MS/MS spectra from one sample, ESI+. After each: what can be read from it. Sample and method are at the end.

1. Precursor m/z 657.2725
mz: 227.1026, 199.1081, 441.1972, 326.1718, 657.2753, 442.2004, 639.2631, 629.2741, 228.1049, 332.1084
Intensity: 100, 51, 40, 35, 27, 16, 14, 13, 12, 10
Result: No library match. No formula scored well. Losses from the precursor: H2O to 639.2631, CO to 629.2741. It comes off at 2.9 min.

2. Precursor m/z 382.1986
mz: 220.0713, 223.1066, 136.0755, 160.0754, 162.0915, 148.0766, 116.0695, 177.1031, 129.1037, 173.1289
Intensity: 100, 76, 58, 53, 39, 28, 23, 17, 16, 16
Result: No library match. No formula scored well. Low-mass fragments fit 116.0695 C5H10NO2+. It comes off at 2.9 min.

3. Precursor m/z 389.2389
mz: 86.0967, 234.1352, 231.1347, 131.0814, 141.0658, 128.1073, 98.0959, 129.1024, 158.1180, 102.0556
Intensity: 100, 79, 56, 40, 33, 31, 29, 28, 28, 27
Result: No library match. Candidate ion formulas, none certain: C17H33N4O6+ (score 0.09, explains 92%). Low-mass fragments fit 102.0556 C4H8NO2+, 98.0959 C6H12N+, 86.0967 C5H12N+. Often a marker: 86.0967 (leucine or isoleucine immonium); isomers are possible. It comes off at 2.9 min.

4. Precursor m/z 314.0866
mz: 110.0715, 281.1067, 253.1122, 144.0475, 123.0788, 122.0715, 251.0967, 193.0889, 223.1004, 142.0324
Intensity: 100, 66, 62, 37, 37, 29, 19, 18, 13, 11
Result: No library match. No formula scored well. It comes off at 3.0 min.

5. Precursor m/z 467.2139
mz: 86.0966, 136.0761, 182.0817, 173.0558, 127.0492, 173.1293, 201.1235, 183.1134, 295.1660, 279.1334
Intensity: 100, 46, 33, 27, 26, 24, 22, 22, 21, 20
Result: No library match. No formula scored well. Low-mass fragments fit 86.0966 C5H12N+. Often a marker: 86.0966 (leucine or isoleucine immonium); isomers are possible. It comes off at 3.0 min.

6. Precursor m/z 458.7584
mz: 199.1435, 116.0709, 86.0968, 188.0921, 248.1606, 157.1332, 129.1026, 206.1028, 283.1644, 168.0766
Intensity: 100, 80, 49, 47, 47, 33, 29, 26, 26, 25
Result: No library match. No formula scored well. Low-mass fragments fit 116.0709 C5H10NO2+, 86.0968 C5H12N+. Often a marker: 86.0968 (leucine or isoleucine immonium); isomers are possible. It comes off at 3.1 min.

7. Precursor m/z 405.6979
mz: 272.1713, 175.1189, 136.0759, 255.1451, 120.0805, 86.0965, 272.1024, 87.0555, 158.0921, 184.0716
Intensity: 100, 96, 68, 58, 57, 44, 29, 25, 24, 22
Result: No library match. No formula scored well. Low-mass fragments fit 120.0805 C8H10N+, 87.0555 C3H7N2O+, 86.0965 C5H12N+. Often a marker: 120.0805 (phenylalanine immonium); isomers are possible. It comes off at 3.1 min.

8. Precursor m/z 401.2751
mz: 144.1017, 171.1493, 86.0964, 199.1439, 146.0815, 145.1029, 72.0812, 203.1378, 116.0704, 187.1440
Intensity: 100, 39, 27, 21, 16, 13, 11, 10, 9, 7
annotation: C7H14NO2+, C9H19N2O+, C5H12N+, C10H19N2O2+, C6H12NO3+, -, C4H10N+, C9H19N2O3+, C5H10NO2+, C9H19N2O2+
Result: Best ion formula, uncertain: C19H37N4O5+. It comes off at 3.1 min.
Structure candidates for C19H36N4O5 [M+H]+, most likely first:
CCC(C)C(NC(=O)C(NC(=O)C(N)C(C)C)C(C)C)C(=O)NC(C)C(=O)O (0.23)
not listed (0.77)

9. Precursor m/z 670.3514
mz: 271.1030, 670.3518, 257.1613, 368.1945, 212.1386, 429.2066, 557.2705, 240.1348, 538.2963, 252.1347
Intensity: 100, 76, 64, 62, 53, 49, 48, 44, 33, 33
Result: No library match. No formula scored well. It comes off at 3.1 min.

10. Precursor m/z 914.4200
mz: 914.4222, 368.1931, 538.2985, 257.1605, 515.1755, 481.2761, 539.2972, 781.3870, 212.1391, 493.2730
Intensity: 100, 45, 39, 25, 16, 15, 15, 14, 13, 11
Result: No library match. No formula scored well. It comes off at 3.2 min.

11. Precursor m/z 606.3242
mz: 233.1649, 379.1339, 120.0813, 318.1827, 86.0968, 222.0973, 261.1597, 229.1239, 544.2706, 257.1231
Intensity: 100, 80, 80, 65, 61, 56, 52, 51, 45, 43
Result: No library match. No formula scored well. Low-mass fragments fit 120.0813 C8H10N+, 86.0968 C5H12N+. Often a marker: 120.0813 (phenylalanine immonium), 86.0968 (leucine or isoleucine immonium); isomers are possible. It comes off at 3.4 min.

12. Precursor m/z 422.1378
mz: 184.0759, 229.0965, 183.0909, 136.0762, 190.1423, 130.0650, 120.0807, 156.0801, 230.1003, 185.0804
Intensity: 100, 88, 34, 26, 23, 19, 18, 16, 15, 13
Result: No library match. Candidate ion formulas, none certain: C19H24N3O6S+ (score 0.24, explains 93%). Low-mass fragments fit 130.0650 C9H8N+, 120.0807 C8H10N+. Often a marker: 130.0650 (indole methylene), 120.0807 (phenylalanine immonium); isomers are possible. It comes off at 3.4 min.

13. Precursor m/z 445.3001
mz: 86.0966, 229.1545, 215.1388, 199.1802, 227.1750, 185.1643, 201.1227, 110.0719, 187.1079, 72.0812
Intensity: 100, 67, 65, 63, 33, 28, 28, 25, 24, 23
annotation: C5H12N+, C11H21N2O3+, C10H19N2O3+, C11H23N2O+, C12H23N2O2+, C10H21N2O+, C9H17N2O3+, C5H8N3+, C8H15N2O3+, C4H10N+
Result: Ion C21H41N4O6+, likely [M+H]+ of C21H40N4O6; structure open. A better scan would help confirm this. It comes off at 3.4 min.

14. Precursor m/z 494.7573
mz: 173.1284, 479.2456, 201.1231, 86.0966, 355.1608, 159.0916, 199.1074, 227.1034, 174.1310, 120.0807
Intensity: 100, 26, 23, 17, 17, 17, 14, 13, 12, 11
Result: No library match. No formula scored well. Low-mass fragments fit 120.0807 C8H10N+, 86.0966 C5H12N+. Often a marker: 86.0966 (leucine or isoleucine immonium); isomers are possible. It comes off at 3.5 min.

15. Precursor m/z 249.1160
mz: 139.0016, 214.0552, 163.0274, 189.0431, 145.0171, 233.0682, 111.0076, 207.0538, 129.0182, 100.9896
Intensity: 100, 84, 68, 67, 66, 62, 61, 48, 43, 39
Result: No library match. No formula scored well. It comes off at 3.6 min.

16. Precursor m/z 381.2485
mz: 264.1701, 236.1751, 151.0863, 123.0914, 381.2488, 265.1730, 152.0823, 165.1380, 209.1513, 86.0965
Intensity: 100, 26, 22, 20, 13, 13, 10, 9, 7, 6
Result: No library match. Candidate ion formulas, none certain: C19H33N4O4+ (score 0.10, explains 85%). Low-mass fragments fit 123.0914 C7H11N2+, 86.0965 C5H12N+. It comes off at 3.6 min.

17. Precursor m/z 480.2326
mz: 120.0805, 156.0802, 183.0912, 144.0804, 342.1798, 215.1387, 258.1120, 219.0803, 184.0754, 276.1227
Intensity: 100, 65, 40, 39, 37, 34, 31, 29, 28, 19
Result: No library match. Candidate ion formulas, none certain: C23H34N3O8+ (score 0.09, explains 89%). Low-mass fragments fit 156.0802 C11H10N+, 144.0804 C10H10N+, 120.0805 C8H10N+. Often a marker: 120.0805 (phenylalanine immonium); isomers are possible. It comes off at 3.8 min.

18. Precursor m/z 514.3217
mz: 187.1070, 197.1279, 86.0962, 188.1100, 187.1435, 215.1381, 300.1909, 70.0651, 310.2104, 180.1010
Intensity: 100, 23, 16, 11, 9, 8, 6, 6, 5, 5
annotation: C8H15N2O3+, C10H17N2O2+, C5H12N+, -, C9H19N2O2+, C10H19N2O3+, C14H26N3O4+, C4H8N+, -, C10H14NO2+
Result: Best ion formula, uncertain: C24H44N5O7+. It comes off at 3.8 min.

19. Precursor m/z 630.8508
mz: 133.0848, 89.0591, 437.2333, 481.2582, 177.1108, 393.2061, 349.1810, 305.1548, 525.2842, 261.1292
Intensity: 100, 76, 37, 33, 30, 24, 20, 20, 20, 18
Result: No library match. No formula scored well. Low-mass fragments fit 89.0591 C4H9O2+. Often a marker: 89.0591 (polyethylene glycol unit); isomers are possible. It comes off at 4.4 min.

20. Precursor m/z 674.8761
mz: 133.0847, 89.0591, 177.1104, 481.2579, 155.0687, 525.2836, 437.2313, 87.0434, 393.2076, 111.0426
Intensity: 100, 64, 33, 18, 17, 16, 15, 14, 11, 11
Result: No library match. No formula scored well. Low-mass fragments fit 89.0591 C4H9O2+, 87.0434 C4H7O2+. Often a marker: 89.0591 (polyethylene glycol unit); isomers are possible. It comes off at 4.4 min.

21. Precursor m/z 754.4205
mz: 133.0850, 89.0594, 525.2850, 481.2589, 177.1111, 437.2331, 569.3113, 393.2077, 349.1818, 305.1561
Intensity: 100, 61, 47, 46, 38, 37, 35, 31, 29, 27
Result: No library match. No formula scored well. Low-mass fragments fit 89.0594 C4H9O2+. Often a marker: 89.0594 (polyethylene glycol unit); isomers are possible. It comes off at 4.6 min.

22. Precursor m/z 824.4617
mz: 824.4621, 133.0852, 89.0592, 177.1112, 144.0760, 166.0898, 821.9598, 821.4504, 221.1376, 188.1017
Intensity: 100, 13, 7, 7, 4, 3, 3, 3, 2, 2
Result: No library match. No formula scored well. Low-mass fragments fit 144.0760 C5H10N3O2+, 89.0592 C4H9O2+. Often a marker: 89.0592 (polyethylene glycol unit); isomers are possible. It comes off at 4.9 min.

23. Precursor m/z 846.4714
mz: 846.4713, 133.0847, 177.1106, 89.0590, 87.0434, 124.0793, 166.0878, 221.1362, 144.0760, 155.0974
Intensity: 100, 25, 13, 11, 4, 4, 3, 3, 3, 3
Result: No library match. No formula scored well. Low-mass fragments fit 144.0760 C5H10N3O2+, 89.0590 C4H9O2+, 87.0434 C4H7O2+. Often a marker: 89.0590 (polyethylene glycol unit); isomers are possible. It comes off at 4.9 min.

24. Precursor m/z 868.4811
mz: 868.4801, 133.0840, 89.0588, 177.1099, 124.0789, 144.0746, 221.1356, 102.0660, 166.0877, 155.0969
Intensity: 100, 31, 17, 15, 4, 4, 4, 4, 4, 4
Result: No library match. No formula scored well. Low-mass fragments fit 89.0588 C4H9O2+. Often a marker: 89.0588 (polyethylene glycol unit); isomers are possible. It comes off at 4.9 min.

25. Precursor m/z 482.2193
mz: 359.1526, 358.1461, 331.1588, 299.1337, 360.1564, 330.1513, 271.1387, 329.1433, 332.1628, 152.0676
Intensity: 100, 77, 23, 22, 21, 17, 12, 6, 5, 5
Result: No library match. Candidate ion formulas, none certain: C24H36NO7S+ (score 0.11, explains 97%). It comes off at 5.0 min.

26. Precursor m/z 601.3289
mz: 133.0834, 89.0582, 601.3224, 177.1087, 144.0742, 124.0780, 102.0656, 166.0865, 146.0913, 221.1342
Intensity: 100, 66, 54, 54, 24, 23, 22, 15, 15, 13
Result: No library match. No formula scored well. Low-mass fragments fit 146.0913 C5H12N3O2+. It comes off at 5.0 min.

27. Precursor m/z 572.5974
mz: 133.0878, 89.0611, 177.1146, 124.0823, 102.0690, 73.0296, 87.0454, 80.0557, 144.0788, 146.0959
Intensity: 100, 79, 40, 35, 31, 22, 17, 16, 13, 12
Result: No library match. No formula scored well. Low-mass fragments fit 146.0959 C10H12N+, 73.0296 C3H5O2+. It comes off at 5.2 min.

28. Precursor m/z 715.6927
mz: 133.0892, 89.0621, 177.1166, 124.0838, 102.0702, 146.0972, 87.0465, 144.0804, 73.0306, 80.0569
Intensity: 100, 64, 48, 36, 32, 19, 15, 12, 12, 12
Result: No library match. No formula scored well. Low-mass fragments fit 146.0972 C10H12N+, 144.0804 C10H10N+. It comes off at 5.3 min.

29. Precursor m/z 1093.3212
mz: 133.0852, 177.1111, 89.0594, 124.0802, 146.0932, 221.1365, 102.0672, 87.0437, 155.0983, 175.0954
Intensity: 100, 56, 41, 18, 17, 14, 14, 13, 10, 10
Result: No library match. No formula scored well. Low-mass fragments fit 89.0594 C4H9O2+, 87.0437 C4H7O2+. Often a marker: 89.0594 (polyethylene glycol unit); isomers are possible. It comes off at 5.4 min.

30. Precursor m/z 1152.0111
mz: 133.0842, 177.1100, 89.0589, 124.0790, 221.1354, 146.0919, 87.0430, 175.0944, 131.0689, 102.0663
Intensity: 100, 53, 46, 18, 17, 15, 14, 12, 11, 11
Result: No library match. No formula scored well. Low-mass fragments fit 89.0589 C4H9O2+, 87.0430 C4H7O2+. Often a marker: 89.0589 (polyethylene glycol unit); isomers are possible. It comes off at 5.5 min.

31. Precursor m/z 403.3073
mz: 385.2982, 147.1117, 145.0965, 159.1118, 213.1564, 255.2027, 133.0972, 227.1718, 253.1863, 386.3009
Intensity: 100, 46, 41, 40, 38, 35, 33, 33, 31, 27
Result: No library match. Candidate ion formulas, none certain: C23H39N4O2+ (score 0.21, explains 45%). Losses from the precursor: H2O to 385.2982. Low-mass fragments fit 147.1117 C6H15N2O2+, 145.0965 C6H13N2O2+. It comes off at 5.6 min.

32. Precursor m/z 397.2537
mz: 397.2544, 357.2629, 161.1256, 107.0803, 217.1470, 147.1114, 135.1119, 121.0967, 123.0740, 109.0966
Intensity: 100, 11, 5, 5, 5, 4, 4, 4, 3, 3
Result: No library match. No formula scored well. Low-mass fragments fit 147.1114 C6H15N2O2+, 135.1119 C5H15N2O2+, 121.0967 C4H13N2O2+, 107.0803 C3H11N2O2+. It comes off at 5.6 min.

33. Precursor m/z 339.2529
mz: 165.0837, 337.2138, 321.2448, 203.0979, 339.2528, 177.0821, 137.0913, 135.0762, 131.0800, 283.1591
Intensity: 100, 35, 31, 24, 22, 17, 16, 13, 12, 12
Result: Best ion formula, uncertain: C20H35O4+. Some main peaks are unassigned, so the spectrum may be mixed. It comes off at 5.6 min.

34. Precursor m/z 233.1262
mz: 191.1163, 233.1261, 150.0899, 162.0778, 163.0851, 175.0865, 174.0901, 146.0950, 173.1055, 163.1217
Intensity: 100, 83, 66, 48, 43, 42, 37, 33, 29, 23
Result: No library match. No formula scored well. Losses from the precursor: C2H2O to 191.1163, C2H4O2 to 173.1055. It comes off at 5.7 min.

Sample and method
Organism or sample type: Homo sapiens
Instrument: maXis
This injection: extract: 90% ethanol, resuspended in 50% methanol; method: C18 RP-UHPLC, positive ESI, Bruker maXis Impact HD; material: feces (swab extract)
Project: feeding study
